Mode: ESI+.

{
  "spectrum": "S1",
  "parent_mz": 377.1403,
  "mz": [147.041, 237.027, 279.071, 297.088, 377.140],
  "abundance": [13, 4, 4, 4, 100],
  "ann": ["C9H7O2+", "", "C10H15O9+", "", "C16H25O10+ (precursor)"]
}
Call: Tentative composition C16H25O10+. This ion alone may not settle the call. Retention 42 s.

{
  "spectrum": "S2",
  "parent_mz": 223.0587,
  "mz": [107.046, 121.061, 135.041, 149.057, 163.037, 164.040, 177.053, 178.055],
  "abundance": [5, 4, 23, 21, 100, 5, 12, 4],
  "ann": ["", "", "C8H7O2+", "C9H9O2+", "C9H7O3+", "", "C10H9O3+", ""]
}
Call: Tentative composition C11H11O5+. This scan alone may not settle the call. Retention 163 s.

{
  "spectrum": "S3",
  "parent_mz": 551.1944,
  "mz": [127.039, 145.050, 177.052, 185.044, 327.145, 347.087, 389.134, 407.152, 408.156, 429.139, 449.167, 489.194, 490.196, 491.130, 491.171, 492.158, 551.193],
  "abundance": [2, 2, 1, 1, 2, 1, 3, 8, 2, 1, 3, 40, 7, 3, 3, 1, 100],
  "ann": ["C6H7O3+", "", "", "", "", "", "C15H26NaO10+", "", "", "", "", "C20H34NaO12+", "", "C18H28NaO14+", "", "", "C21H36NaO15+ (precursor)"]
}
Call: Ion C21H36NaO15+, likely [M+Na]+ of C21H36O15; structure open. This scan alone may not settle the call. Retention 179 s.

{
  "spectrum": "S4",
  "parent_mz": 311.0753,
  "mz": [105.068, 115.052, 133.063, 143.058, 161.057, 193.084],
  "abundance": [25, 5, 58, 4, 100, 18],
  "ann": ["C8H9+", "C9H7+", "C9H9O+", "", "C10H9O2+", "C11H13O3+"]
}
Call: Ion C14H15O8+, likely [M+H]+ of C14H14O8; structure open. Retention 185 s.
Possible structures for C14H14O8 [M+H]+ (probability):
- 17% COc1cc(C=CCOC(=O)C(=O)C(=O)O)cc(OC)c1O (in silico)
- 83% none of these

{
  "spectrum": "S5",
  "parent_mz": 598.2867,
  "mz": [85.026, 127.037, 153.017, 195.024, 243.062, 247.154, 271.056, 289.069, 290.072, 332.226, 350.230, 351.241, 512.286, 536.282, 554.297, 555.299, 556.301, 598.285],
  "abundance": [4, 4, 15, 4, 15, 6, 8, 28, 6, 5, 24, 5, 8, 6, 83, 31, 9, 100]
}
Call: Tentative composition C29H44NO12+. Retention 198 s.

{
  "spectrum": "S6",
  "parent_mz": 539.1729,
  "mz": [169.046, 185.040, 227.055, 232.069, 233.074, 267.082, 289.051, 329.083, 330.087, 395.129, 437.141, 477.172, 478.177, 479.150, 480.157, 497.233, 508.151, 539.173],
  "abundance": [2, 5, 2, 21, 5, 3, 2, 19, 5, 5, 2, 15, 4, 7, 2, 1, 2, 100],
  "ann": ["", "", "C10H11O6+", "", "", "", "", "", "", "", "", "C22H30NaO10+", "", "", "", "", "", "C23H32NaO13+ (precursor)"]
}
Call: Tentatively COc1cc(C=CCO)cc(OC)c1OC1OC(COC(=O)CC(C)(O)CC(=O)O)C(O)C(O)C1O or a related isomer (C23H32O13, [M+Na]+). Likely class: Saccharolipids. Retention 204 s.
Possible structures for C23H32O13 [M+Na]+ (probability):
- 56% COc1cc(C=CCO)cc(OC)c1OC1OC(COC(=O)CC(C)(O)CC(=O)O)C(O)C(O)C1O
- 44% none of these

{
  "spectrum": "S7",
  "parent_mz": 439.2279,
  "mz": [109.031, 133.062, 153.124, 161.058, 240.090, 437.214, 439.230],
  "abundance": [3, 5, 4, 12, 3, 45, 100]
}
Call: Tentative composition C21H36NaO8+. This ion alone may not settle the call. Retention 216 s.

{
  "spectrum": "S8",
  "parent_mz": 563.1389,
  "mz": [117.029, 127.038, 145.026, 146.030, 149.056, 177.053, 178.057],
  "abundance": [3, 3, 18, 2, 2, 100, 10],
  "ann": ["", "", "C9H5O2+", "", "", "C10H9O3+", ""]
}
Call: Tentative composition C26H27O14+. Retention 228 s.
Possible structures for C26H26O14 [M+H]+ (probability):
- 26% COc1cc(C=CC(=O)OC(C(=O)O)C(O)C(OC(=O)C=Cc2ccc(O)c(OC)c2)C(O)C(=O)O)ccc1O
- 9% COc1cc(C=CC(=O)OC(C(=O)O)C(O)C(O)C(OC(=O)C=Cc2ccc(O)c(OC)c2)C(=O)O)ccc1O (in silico)
- 65% none of these

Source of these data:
Source given for the study: food metagenome
Mass spectrometer: maXis
Preparation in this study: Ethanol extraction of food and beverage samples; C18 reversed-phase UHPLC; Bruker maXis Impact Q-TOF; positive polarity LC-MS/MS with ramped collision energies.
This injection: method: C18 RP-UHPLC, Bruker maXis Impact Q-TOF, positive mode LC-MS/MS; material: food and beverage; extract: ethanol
Title: Global Foodomics dataset 3500
Tags: food
